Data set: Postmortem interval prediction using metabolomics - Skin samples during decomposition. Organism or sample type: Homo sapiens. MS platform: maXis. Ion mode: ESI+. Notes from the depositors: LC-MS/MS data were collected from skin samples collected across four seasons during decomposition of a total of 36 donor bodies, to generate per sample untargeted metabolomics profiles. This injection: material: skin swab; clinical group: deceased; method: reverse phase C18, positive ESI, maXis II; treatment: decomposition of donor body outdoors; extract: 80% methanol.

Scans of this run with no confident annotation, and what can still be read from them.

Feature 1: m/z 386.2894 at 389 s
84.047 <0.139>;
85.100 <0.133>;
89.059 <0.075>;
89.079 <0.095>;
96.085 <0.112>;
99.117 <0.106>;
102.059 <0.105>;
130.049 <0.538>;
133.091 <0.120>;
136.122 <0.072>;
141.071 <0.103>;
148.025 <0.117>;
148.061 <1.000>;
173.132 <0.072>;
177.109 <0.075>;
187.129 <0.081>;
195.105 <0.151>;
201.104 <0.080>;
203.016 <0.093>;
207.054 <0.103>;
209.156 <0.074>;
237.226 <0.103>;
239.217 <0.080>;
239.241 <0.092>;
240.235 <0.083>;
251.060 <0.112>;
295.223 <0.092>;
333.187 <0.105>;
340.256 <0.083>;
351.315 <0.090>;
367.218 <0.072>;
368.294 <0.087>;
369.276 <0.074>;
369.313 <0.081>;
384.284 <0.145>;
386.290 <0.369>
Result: Assigned ions: 148.061 C5H10NO4+, 130.049 C5H8NO3+. Tentatively N-Palmitoyl glutamic acid, CCCCCCCCCCCCCCCC(=O)NC(CCC(=O)O)C(=O)O or a related isomer (C21H39NO5, [M+H]+). Likely class: Carboxylic acids and derivatives.
Chance of each structure for C21H39NO5 [M+H]+: N-Palmitoyl glutamic acid, CCCCCCCCCCCCCCCC(=O)NC(CCC(=O)O)C(=O)O, p=0.41; none of these, p=0.59

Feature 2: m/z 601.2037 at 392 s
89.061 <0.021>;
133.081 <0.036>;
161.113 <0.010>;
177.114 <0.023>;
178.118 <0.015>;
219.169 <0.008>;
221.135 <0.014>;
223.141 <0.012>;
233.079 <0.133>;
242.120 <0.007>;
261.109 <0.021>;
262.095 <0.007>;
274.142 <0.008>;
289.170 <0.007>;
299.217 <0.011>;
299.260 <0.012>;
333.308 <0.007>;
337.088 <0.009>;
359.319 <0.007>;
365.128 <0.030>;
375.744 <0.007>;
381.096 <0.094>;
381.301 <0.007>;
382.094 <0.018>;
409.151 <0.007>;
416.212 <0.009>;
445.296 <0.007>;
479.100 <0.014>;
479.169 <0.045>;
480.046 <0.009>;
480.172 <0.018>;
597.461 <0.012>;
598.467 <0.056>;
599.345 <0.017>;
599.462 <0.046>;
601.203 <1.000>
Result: Ion C32H34NaO10+, likely [M+Na]+ of C32H34O10; structure open. This ion alone may not settle the call.

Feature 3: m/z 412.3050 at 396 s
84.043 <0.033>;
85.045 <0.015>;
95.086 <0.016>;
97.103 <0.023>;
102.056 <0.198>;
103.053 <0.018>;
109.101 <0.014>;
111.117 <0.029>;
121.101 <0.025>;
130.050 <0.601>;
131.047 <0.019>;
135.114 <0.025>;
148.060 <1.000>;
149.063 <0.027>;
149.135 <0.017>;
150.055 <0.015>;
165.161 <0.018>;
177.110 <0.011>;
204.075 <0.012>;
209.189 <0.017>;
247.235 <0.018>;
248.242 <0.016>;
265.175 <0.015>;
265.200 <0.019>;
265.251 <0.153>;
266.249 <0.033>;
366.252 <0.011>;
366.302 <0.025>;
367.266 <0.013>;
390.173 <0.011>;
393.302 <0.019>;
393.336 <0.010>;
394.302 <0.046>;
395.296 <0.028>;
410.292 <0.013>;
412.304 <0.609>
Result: Fragment formulas: 148.060 C5H10NO4+, 130.050 C5H8NO3+, 102.056 C4H8NO2+. Tentatively the lipid FA 18:1 amide of glutamic acid (C23H41NO5, [M+H]+).

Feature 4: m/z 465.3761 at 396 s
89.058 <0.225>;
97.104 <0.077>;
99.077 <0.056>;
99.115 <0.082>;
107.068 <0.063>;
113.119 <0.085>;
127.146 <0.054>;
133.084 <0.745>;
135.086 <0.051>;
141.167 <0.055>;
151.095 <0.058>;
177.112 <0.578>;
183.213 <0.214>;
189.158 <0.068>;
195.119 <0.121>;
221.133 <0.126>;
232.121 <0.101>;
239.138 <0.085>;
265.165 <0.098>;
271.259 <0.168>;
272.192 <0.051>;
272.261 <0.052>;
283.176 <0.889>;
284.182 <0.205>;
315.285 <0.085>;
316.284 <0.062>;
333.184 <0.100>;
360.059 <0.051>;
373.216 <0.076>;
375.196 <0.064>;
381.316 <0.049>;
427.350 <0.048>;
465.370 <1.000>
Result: Small ions: 99.115 C7H15+, 89.058 C4H9O2+. No confident formula. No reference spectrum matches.

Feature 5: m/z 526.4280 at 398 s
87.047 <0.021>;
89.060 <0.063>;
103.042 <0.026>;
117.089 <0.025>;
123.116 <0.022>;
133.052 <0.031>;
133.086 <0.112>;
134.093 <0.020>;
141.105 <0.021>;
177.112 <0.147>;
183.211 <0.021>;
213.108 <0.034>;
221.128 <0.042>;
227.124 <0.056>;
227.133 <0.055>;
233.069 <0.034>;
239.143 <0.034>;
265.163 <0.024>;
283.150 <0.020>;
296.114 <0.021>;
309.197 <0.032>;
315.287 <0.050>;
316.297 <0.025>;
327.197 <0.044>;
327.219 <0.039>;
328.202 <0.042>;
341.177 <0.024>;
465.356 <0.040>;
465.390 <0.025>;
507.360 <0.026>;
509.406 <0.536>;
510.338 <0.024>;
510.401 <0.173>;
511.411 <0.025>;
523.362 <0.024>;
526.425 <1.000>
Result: Mass differences fit NH3 to 509.406. Small ions: 89.060 C4H9O2+. No confident formula. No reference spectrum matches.

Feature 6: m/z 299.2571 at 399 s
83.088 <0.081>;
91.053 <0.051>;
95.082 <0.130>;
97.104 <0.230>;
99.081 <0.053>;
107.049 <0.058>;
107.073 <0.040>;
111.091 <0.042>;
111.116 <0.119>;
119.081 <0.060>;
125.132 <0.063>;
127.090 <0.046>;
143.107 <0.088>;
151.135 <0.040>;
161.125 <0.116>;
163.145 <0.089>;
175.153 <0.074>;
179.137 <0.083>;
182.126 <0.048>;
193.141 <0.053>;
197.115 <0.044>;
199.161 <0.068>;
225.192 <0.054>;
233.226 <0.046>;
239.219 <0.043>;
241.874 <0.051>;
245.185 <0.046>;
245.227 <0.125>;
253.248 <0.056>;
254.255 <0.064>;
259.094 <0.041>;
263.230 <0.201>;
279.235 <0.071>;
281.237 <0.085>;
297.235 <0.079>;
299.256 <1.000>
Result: Mass differences fit 3 H2O to 245.227. Main product ions: 245.227 C18H29+, 143.107 C8H15O2+, 125.132 C9H17+, 111.116 C8H15+. Tentative composition C18H35O3+.

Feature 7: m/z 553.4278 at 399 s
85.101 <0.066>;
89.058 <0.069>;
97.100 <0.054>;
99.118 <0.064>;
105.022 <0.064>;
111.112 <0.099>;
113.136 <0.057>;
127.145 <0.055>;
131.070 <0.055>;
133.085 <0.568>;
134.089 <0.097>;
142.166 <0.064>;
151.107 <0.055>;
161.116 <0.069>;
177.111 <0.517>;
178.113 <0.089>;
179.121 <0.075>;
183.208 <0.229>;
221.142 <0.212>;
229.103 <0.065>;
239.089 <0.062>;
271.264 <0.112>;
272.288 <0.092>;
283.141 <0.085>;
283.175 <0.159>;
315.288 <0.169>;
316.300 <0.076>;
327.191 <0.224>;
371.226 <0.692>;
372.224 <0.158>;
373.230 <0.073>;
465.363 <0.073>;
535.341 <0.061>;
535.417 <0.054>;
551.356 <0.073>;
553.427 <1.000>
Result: Tentative composition C29H61O9+. This scan alone may not settle the call.
Chance of each structure for C29H60O9 [M+H]+: CCCCCCCCCCCCCOCCOCCOCCOCCOCCOCCOCCOCCO, p=0.06; CC(C)CCCCCCCCCCOCCOCCOCCOCCOCCOCCOCCOCCO, p=0.04; none of these, p=0.90

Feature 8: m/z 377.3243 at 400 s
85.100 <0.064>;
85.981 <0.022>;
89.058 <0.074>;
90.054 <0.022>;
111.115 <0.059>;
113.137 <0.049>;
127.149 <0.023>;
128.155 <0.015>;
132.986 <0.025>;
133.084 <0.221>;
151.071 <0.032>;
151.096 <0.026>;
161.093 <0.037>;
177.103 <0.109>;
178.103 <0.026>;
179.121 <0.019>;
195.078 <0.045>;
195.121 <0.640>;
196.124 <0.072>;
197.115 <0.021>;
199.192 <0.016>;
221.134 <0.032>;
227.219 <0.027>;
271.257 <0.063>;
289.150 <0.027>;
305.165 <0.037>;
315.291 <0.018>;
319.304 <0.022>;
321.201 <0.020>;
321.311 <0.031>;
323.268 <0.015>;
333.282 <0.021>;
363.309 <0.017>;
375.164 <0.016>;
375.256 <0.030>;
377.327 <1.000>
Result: Fragments: 195.121 C8H19O5+, 85.100 C6H13+. Ion C21H45O5+, likely [M+H]+ of C21H44O5; structure open. Likely class: Organooxygen compounds.
Chance of each structure for C21H44O5 [M+H]+: 2-[2-[2-(2-tridecoxyethoxy)ethoxy]ethoxy]ethanol, CCCCCCCCCCCCCOCCOCCOCCOCCO, p=0.38; 1-[2-[2-[2-(2-pentoxyethoxy)ethoxy]ethoxy]ethoxy]octane, CCCCCCCCOCCOCCOCCOCCOCCCCC, p=0.07; 2-[2-[2-(2-tridecan-5-yloxyethoxy)ethoxy]ethoxy]ethanol, CCCCCCCCC(CCCC)OCCOCCOCCOCCO, p=0.06; 2-[2-[2-(2-tridecan-6-yloxyethoxy)ethoxy]ethoxy]ethanol, CCCCCCCC(CCCCC)OCCOCCOCCOCCO, p=0.04; 1-[2-[2-[2-(2-hexoxyethoxy)ethoxy]ethoxy]ethoxy]heptane, CCCCCCCOCCOCCOCCOCCOCCCCCC, p=0.04; none of these, p=0.41

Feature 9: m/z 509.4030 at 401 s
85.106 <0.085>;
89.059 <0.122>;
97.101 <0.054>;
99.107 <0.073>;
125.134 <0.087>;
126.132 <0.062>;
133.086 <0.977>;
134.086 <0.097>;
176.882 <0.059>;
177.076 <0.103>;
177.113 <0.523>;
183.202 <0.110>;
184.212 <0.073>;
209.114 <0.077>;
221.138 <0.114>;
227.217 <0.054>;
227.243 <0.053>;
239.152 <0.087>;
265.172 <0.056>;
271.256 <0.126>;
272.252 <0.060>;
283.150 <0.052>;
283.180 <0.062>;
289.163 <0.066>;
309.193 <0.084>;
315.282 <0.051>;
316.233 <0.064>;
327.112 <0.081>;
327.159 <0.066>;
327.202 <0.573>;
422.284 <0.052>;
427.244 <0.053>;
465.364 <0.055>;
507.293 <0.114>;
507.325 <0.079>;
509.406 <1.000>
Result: Fragment formulas: 327.202 C14H31O8+, 177.076 C7H13O5+, 125.134 C9H17+. Tentative composition C27H57O8+.
Chance of each structure for C27H56O8 [M+H]+: CCCCCCCCCCCCCOCCOCCOCCOCCOCCOCCOCCO, p=0.05; CCCCCCCCCCCCC(COCCOCCOCCOCCOCCOCCO)OC, p=0.05; CCCCCCCC(CCCCC)OCCOCCOCCOCCOCCOCCOCCO, p=0.04; CCCCCCCCC(CCCC)OCCOCCOCCOCCOCCOCCOCCO, p=0.04; CCCCCCCOCCOCCOCCOCCOCCOCCOCCOCCCCCC, p=0.03; none of these, p=0.79

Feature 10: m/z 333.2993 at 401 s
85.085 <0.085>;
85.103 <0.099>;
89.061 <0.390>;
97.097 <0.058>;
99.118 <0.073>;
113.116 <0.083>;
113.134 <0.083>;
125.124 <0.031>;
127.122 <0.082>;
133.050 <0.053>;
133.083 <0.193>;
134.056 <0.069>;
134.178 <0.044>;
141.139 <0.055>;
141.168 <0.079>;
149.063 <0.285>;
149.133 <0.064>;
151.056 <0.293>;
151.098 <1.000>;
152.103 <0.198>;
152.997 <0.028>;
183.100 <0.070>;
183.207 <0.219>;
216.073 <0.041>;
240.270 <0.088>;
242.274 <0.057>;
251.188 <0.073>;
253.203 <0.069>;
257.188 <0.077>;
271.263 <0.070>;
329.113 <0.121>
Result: Ion C19H41O4+, likely [M+H]+ of C19H40O4; structure open. This scan alone may not settle the call.
Chance of each structure for C19H40O4 [M+H]+: 2-[2-(2-tridecoxyethoxy)ethoxy]ethanol, CCCCCCCCCCCCCOCCOCCOCCO, p=0.33; 2-[2-(2-tridecan-5-yloxyethoxy)ethoxy]ethanol, CCCCCCCCC(CCCC)OCCOCCOCCO, p=0.05; 2-[2-[2-(2-pentyloctoxy)ethoxy]ethoxy]ethanol, CCCCCCC(CCCCC)COCCOCCOCCO, p=0.04; 2-[2-(2-tridecan-6-yloxyethoxy)ethoxy]ethanol, CCCCCCCC(CCCCC)OCCOCCOCCO, p=0.03; 2-[2-(2-tridecan-2-yloxyethoxy)ethoxy]ethanol, CCCCCCCCCCCC(C)OCCOCCOCCO, p=0.03; none of these, p=0.52

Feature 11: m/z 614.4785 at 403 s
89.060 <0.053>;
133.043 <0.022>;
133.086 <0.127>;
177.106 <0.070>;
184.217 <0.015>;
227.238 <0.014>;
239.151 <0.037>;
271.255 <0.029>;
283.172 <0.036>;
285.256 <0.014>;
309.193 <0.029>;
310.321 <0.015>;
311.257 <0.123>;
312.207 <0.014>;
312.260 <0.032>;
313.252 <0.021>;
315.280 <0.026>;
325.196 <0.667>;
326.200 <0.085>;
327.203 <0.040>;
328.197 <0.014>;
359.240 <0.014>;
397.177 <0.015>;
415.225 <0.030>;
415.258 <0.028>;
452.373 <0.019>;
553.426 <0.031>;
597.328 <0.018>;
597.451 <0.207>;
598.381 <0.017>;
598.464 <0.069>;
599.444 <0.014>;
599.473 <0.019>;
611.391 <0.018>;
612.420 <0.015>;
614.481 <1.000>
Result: Mass differences fit NH3 to 597.451. Main product ions: 597.451 C31H65O10+, 311.257 C19H35O3+, 133.086 C6H13O3+, 89.060 C4H9O2+. Ion C31H68NO10+, likely [M+NH4]+ of C31H64O10; structure open.

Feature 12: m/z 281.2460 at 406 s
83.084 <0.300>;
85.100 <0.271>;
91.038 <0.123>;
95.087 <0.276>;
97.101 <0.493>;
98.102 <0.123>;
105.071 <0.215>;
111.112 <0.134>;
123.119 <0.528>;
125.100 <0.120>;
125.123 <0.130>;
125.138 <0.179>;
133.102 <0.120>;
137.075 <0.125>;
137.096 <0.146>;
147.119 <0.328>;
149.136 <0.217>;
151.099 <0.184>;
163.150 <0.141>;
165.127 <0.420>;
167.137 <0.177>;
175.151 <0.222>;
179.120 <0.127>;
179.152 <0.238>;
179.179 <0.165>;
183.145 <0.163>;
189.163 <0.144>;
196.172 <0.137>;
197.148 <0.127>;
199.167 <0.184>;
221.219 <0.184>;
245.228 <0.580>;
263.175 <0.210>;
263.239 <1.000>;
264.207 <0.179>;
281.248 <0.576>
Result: Fragment formulas: 263.239 C18H31O+, 245.228 C18H29+, 97.101 C7H13+. Composition C18H33O2+; not identified further. Some main peaks are unassigned, so the spectrum may be mixed.

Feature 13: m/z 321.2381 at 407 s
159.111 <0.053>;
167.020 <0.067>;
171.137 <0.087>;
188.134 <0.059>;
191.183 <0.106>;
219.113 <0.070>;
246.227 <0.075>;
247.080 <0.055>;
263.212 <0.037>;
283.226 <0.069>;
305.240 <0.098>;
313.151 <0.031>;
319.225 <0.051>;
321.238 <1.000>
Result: Composition C18H34NaO3+; not identified further. This ion alone may not settle the call.

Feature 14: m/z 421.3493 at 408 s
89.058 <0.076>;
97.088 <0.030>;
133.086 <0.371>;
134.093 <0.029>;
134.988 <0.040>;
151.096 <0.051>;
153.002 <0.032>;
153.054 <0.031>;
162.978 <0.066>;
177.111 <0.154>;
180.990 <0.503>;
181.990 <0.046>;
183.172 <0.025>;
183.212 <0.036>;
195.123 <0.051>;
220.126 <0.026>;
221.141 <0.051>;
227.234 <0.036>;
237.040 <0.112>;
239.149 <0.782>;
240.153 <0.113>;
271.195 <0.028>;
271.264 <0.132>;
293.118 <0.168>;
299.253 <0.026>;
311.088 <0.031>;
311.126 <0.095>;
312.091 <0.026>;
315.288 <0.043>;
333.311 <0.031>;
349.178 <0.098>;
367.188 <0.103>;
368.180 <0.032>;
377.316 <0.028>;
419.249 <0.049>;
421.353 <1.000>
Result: Ion C23H49O6+, likely [M+H]+ of C23H48O6; structure open. This scan alone may not settle the call.
Chance of each structure for C23H48O6 [M+H]+: 2-[2-[2-[2-(2-tridecoxyethoxy)ethoxy]ethoxy]ethoxy]ethanol, CCCCCCCCCCCCCOCCOCCOCCOCCOCCO, p=0.30; CCCCCCCCC(CCCC)OCCOCCOCCOCCOCCO, p=0.05; CCCCCCCOCCOCCOCCOCCOCCOCCCCCC, p=0.05; CCCCCCCC(CCCCC)OCCOCCOCCOCCOCCO, p=0.05; CCCCCCCCOCCOCCOCCOCCOCCOCCCCC, p=0.04; none of these, p=0.51

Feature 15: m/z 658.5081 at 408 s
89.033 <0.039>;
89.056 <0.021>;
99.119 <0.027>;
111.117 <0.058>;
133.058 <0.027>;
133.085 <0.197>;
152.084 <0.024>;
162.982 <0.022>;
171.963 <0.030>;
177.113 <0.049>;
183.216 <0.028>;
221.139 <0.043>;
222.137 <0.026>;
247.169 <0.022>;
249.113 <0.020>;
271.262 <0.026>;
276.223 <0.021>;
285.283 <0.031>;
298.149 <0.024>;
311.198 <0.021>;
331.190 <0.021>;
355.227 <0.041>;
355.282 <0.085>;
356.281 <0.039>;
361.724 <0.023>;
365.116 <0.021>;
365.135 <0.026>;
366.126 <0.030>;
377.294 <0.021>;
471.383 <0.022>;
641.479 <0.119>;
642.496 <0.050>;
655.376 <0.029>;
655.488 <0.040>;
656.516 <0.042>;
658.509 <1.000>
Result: Mass differences fit NH3 to 641.479. Fragments: 641.479 C33H69O11+, 133.085 C6H13O3+. Tentative composition C33H72NO11+.
Chance of each structure for C33H68O11 [M+NH4]+: C13-Alcohol-10-ethoxylate, CCCCCCCCCCCCCOCCOCCOCCOCCOCCOCCOCCOCCOCCOCCO, p=0.20; CCCCCCCOCCOCCOCCOCCOCC(O)COCCOCCOCCOCCOCCCCCCC, p=0.03; CCCCCCCOCCOCCOCCOCCOCCOCCOCCOCCOCCOCCOCCCCCC, p=0.03; none of these, p=0.74

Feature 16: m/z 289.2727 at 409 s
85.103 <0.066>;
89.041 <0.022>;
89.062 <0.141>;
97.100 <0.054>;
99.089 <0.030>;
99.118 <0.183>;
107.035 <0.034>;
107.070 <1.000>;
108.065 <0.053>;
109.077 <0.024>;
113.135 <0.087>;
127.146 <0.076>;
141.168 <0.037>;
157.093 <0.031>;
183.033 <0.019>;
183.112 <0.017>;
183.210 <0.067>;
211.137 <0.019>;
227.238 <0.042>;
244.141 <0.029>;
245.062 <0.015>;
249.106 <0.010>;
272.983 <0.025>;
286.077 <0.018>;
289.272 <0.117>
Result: Ion C17H37O3+, likely [M+H]+ of C17H36O3; structure open. This scan alone may not settle the call.
Chance of each structure for C17H36O3 [M+H]+: 2-(2-tridecoxyethoxy)ethanol, CCCCCCCCCCCCCOCCOCCO, p=0.10; none of these, p=0.90
